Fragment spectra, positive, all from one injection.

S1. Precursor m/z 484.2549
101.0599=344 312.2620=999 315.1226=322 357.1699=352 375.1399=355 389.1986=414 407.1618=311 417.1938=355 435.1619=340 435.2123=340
Best ion formula, uncertain: C24H38NO9+. Another ion of the same compound would help confirm this. Some main peaks are unassigned, so the spectrum may be mixed. RT 8.9 min.

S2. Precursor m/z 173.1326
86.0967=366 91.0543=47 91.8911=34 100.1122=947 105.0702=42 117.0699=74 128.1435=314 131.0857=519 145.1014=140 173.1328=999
Mass differences fit C2H4 to 145.1014, C3H6 to 131.0857. By mass alone: 145.1014 C11H13+, 131.0857 C10H11+, 117.0699 C9H9+. No confident formula. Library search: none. RT 9.0 min.

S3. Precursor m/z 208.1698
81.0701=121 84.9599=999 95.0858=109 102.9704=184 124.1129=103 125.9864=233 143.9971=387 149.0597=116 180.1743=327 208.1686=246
Best ion formula, uncertain: C13H22NO+. Some main peaks are unassigned, so the spectrum may be mixed. RT 9.0 min.

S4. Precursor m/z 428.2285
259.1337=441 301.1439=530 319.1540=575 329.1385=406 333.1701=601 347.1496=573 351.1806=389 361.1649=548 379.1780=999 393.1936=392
C21H34NO8+; most likely C21H30O8 as [M+NH4]+. No structure assigned. (p = 0.98). RT 9.0 min.
Peak formulas, by exact mass: 301.1439: C18H21O4+; 319.1540: C18H23O5+; 329.1385: C19H21O5+; 333.1701: C19H25O5+; 347.1496: C19H23O6+; 351.1806: C19H27O6+; 361.1649: C20H25O6+

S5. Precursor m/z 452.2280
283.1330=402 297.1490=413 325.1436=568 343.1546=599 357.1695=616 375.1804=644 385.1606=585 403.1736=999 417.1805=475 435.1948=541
C23H34NO8+; most likely C23H30O8 as [M+NH4]+. No structure assigned. (p = 0.97). RT 9.2 min.
Peak formulas, by exact mass: 325.1436: C20H21O4+; 343.1546: C20H23O5+; 357.1695: C21H25O5+; 375.1804: C21H27O6+

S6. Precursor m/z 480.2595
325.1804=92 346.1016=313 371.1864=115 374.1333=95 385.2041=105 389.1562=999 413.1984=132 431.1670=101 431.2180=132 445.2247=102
Best ion formula, uncertain: C25H38NO8+. Some main peaks are unassigned, so the spectrum may be mixed. RT 9.2 min.

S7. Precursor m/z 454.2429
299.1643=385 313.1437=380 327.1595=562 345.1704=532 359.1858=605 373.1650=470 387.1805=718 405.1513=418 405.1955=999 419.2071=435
C23H36NO8+; most likely C23H32O8 as [M+NH4]+. No structure assigned. (p = 0.97). RT 9.2 min.
Peak formulas, by exact mass: 327.1595: C20H23O4+; 345.1704: C20H25O5+; 359.1858: C21H27O5+; 373.1650: C21H25O6+; 387.1805: C22H27O6+; 419.2071: C23H31O7+

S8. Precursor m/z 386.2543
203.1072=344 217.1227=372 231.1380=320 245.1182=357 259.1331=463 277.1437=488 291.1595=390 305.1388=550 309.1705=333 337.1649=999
C20H36NO6+; most likely C20H32O6 as [M+NH4]+. No structure assigned. Some main peaks are unassigned, so the spectrum may be mixed. RT 9.2 min.

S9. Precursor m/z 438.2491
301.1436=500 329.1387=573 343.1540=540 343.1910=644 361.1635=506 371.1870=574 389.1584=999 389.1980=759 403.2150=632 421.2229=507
C23H36NO7+; most likely C23H32O7 as [M+NH4]+. No structure assigned. RT 9.3 min.

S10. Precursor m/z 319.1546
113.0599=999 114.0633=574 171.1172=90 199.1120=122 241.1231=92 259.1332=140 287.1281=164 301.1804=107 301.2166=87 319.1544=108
Best ion formula, uncertain: C18H23O5+. (p = 0.77). RT 9.3 min.
Peak formulas, by exact mass: 113.0599: C6H9O2+; 171.1172: C13H15+; 199.1120: C14H15O+; 241.1231: C16H17O2+; 259.1332: C16H19O3+; 287.1281: C17H19O4+; 319.1544: C18H23O5+ precursor

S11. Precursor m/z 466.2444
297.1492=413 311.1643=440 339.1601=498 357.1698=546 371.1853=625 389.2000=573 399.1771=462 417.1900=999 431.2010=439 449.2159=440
Ion formula C24H36NO8+; adduct and structure open. (p = 1.00). RT 9.3 min.
Peak formulas, by exact mass: 339.1601: C21H23O4+; 357.1698: C21H25O5+; 371.1853: C22H27O5+

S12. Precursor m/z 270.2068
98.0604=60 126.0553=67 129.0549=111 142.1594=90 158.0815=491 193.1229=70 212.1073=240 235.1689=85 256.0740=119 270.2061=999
C15H28NO3+; most likely C15H27NO3 as [M+H]+. No structure assigned. This scan alone may not settle the call. (p = 0.73). RT 9.4 min.
Peak formulas, by exact mass: 98.0604: C5H8NO+; 126.0553: C6H8NO2+; 129.0549: C6H9O3+; 142.1594: C9H20N+; 158.0815: C7H12NO3+; 193.1229: C12H17O2+; 235.1689: C15H23O2+; 270.2061: C15H28NO3+ precursor

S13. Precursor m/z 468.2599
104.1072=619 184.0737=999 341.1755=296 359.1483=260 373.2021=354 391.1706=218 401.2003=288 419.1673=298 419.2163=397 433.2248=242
By mass alone: 104.1072 C5H14NO+. No confident formula. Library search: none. RT 9.4 min.

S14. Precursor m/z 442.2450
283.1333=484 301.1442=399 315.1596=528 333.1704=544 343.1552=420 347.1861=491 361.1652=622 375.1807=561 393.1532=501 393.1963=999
C22H36NO8+; most likely C22H32O8 as [M+NH4]+. No structure assigned. (p = 0.95). RT 9.5 min.
Peak formulas, by exact mass: 315.1596: C19H23O4+; 333.1704: C19H25O5+; 343.1552: C20H23O5+; 347.1861: C20H27O5+; 361.1652: C20H25O6+; 375.1807: C21H27O6+

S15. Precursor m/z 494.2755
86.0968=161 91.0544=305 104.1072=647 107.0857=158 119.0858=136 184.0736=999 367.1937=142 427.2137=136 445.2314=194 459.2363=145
Candidate ion formulas, none certain: C26H40NO8+ 0.69. Under C26H40NO8+: assigned ions: 119.0858 C9H11+, 107.0857 C8H11+, 91.0544 C7H7+. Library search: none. RT 9.7 min.

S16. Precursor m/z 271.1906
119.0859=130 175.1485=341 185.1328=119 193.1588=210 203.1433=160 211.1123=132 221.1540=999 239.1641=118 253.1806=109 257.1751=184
Tentatively the lipid FA 14:2;O2 methyl ester (C15H26O4, [M+H]+). (p = 0.52). RT 9.7 min.
Peak formulas, by exact mass: 119.0859: C9H11+; 175.1485: C13H19+; 185.1328: C14H17+; 193.1588: C13H21O+; 203.1433: C14H19O+; 221.1540: C14H21O2+; 239.1641: C14H23O3+; 253.1806: C15H25O3+; 257.1751: C14H25O4+

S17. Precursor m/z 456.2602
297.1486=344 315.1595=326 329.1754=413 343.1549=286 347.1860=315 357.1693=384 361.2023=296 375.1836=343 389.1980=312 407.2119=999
C23H38NO8+; most likely C23H34O8 as [M+NH4]+. No structure assigned. (p = 0.98). RT 9.7 min.
Peak formulas, by exact mass: 329.1754: C20H25O4+; 343.1549: C20H23O5+; 347.1860: C20H27O5+; 357.1693: C21H25O5+; 361.2023: C21H29O5+

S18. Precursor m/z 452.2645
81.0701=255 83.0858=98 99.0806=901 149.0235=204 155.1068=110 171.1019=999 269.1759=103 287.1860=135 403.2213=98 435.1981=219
Best ion formula, uncertain: C24H38NO7+. (p = 0.54). RT 9.8 min.
Peak formulas, by exact mass: 81.0701: C6H9+; 83.0858: C6H11+; 99.0806: C6H11O+; 149.0235: C8H5O3+; 155.1068: C9H15O2+; 171.1019: C9H15O3+; 269.1759: C15H25O4+; 287.1860: C15H27O5+

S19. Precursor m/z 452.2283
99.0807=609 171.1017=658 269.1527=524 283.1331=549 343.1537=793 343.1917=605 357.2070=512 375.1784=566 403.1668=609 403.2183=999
Best ion formula, uncertain: C23H34NO8+. (p = 0.80). RT 9.8 min.
Peak formulas, by exact mass: 99.0807: C6H11O+; 171.1017: C9H15O3+; 343.1537: C20H23O5+; 343.1917: C21H27O4+; 357.2070: C22H29O4+

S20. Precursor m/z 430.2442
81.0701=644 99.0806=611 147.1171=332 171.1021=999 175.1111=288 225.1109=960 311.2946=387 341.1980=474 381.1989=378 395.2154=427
C21H36NO8+; most likely C21H32O8 as [M+NH4]+. No structure assigned. (p = 0.71). RT 9.9 min.
Peak formulas, by exact mass: 81.0701: C6H9+; 99.0806: C6H11O+; 147.1171: C11H15+; 171.1021: C9H15O3+; 175.1111: C12H15O+

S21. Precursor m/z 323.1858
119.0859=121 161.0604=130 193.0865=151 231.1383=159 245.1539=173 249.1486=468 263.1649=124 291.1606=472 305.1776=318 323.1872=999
C18H27O5+; most likely C18H26O5 as [M+H]+. No structure assigned. (p = 0.88). RT 10.1 min.
Peak formulas, by exact mass: 119.0859: C9H11+; 161.0604: C10H9O2+; 193.0865: C11H13O3+; 231.1383: C15H19O2+; 245.1539: C16H21O2+; 249.1486: C15H21O3+; 263.1649: C16H23O3+; 291.1606: C17H23O4+; 323.1872: C18H27O5+ precursor

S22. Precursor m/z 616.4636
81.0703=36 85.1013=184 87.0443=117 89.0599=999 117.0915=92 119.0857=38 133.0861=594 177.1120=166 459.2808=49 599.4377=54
Tentatively CCCCCCCCCCOCCOCCOCCOCCOCCOCCOCCOCCOCCOCCO or a related isomer (C30H62O11, [M+NH4]+). Likely class: Organooxygen compounds. (p = 0.51). RT 10.2 min.
Ranked candidates for C30H62O11 [M+NH4]+: CCCCCCCCCCOCCOCCOCCOCCOCCOCCOCCOCCOCCOCCO: 35%; something else: 65%
Peak formulas, by exact mass: 85.1013: C6H13+; 87.0443: C4H7O2+; 89.0599: C4H9O2+; 117.0915: C6H13O2+; 133.0861: C6H13O3+; 177.1120: C8H17O4+; 459.2808: C20H43O11+; 599.4377: C30H63O11+

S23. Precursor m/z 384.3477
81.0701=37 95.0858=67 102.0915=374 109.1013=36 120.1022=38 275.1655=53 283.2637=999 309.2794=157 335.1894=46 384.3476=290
Best ion formula, uncertain: C23H46NO3+. (p = 0.85). RT 10.2 min.
Ranked candidates for C23H45NO3 [M+H]+: 2-[2-hydroxyethyl(methyl)amino]ethyl (Z)-octadec-9-enoate, CCCCCCCCC=CCCCCCCCC(=O)OCCN(C)CCO: 10%; Serinolamide A, CCCCCCCCCCCCCC=CCCC(=O)N(C)C(CO)COC: 3%; something else: 87%
Peak formulas, by exact mass: 95.0858: C7H11+; 102.0915: C5H12NO+; 283.2637: C18H35O2+; 309.2794: C20H37O2+; 384.3476: C23H46NO3+ precursor

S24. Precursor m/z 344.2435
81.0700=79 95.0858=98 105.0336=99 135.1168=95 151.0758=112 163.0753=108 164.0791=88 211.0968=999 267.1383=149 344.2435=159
Best ion formula, uncertain: C18H34NO5+. Another ion of the same compound would help confirm this. Some main peaks are unassigned, so the spectrum may be mixed. RT 10.3 min.

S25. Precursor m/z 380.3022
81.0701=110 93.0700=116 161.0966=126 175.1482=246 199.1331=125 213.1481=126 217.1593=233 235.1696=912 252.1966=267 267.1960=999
By mass alone: 93.0700 C7H9+, 81.0701 C6H9+. No confident formula. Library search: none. RT 10.4 min.

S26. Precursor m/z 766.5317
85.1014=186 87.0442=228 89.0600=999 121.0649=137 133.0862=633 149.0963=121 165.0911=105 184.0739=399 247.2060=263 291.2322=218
By mass alone: 149.0963 C10H13O+, 133.0862 C6H13O3+, 121.0649 C8H9O+, 89.0600 C4H9O2+, 87.0442 C4H7O2+, 85.1014 C6H13+. No confident formula. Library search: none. RT 10.5 min.

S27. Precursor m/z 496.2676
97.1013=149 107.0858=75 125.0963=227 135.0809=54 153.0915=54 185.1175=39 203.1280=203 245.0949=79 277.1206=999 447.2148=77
C23H43ClNO8+; most likely C23H39ClO8 as [M+NH4]+. No structure assigned. Likely class: Carboxylic acids and derivatives. (p = 0.78). RT 10.5 min.
Peak formulas, by exact mass: 97.1013: C7H13+; 107.0858: C8H11+; 125.0963: C8H13O+; 135.0809: C9H11O+; 153.0915: C9H13O2+; 203.1280: C10H19O4+; 245.0949: C12H18ClO3+; 277.1206: C13H22ClO4+; 447.2148: C22H36ClO7+

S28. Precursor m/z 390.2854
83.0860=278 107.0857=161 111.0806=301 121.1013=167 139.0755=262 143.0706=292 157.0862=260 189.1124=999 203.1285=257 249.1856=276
C20H40NO6+; most likely C20H36O6 as [M+NH4]+. No structure assigned. (p = 0.84). RT 10.6 min.
Peak formulas, by exact mass: 83.0860: C6H11+; 107.0857: C8H11+; 111.0806: C7H11O+; 121.1013: C9H13+; 139.0755: C8H11O2+; 143.0706: C7H11O3+; 157.0862: C8H13O3+; 189.1124: C9H17O4+; 203.1285: C10H19O4+

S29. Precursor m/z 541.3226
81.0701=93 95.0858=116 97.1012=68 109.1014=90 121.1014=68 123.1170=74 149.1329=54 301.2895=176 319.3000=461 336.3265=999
By mass alone: 149.1329 C11H17+, 123.1170 C9H15+, 121.1014 C9H13+, 109.1014 C8H13+, 97.1012 C7H13+, 95.0858 C7H11+, 81.0701 C6H9+. No confident formula. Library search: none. RT 11.8 min.

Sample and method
Source given for the study: Ocean Environmental Samples
Acquired on: Q Exactive
Sample: method: Q Exactive
Title: 220420 EcoHABMBARI0421 EnvMetabOrbi
Keywords: Ocean
